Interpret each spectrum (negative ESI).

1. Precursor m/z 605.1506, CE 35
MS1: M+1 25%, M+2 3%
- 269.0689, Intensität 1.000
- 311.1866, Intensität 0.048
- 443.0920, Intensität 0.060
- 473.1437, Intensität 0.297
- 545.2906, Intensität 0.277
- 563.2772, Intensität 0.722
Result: Tentative composition C28H29O15-. A better scan would help confirm this. RT 4476 s.

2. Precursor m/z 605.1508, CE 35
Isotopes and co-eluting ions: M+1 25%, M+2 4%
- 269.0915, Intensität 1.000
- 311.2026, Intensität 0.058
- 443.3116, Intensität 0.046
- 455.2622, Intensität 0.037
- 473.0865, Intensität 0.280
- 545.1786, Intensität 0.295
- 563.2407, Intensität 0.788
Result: Tentative composition C28H29O15-. A better scan would help confirm this. Some main peaks are unassigned, so the spectrum may be mixed. RT 4483 s.

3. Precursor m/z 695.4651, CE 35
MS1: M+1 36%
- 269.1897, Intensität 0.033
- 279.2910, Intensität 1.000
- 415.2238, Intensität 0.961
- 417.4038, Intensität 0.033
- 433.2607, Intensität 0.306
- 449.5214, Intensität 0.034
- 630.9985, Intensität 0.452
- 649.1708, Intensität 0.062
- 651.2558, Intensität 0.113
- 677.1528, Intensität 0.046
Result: Tentative composition C39H68O8P-. Some main peaks are unassigned, so the spectrum may be mixed. RT 4486 s.

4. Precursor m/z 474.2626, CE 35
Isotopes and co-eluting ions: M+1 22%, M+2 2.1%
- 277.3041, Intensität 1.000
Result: Tentative composition C23H41NO7P-. A better scan would help confirm this. Some main peaks are unassigned, so the spectrum may be mixed. RT 4489 s.

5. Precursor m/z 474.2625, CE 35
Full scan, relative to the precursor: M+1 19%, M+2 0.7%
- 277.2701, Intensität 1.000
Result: Tentative composition C23H41NO7P-. A better scan would help confirm this. Some main peaks are unassigned, so the spectrum may be mixed. RT 4491 s.

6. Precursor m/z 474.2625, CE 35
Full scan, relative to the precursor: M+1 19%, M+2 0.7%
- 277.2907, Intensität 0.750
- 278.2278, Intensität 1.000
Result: Tentative composition C23H41NO7P-. RT 4493 s.

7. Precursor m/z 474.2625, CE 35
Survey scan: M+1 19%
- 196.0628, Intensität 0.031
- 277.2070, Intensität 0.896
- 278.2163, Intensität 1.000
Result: A weak lead: LPE 18:3, C23H42NO7P, [M-H]-. A better scan would help confirm this. RT 4495 s.

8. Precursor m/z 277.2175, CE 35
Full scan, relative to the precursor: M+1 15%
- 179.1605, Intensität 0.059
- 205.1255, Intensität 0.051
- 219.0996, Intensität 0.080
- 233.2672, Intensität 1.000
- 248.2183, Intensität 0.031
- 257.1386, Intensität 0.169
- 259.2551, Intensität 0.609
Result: Composition C18H29O2-; not identified further. Possibly formed in the source. Some main peaks are unassigned, so the spectrum may be mixed. RT 4505 s.

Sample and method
Listed for the study as a whole: Petroselinum crispum, blank sample
Acquired on: LTQ-FT (Thermo Fisher Scientific)
Run details: treatment: greenhouse grown, 34S labeled; organism: Petroselinum crispum; tissue: shoot; cultivar: Paramount
Data set: LC-MS analysis of parsley
Repository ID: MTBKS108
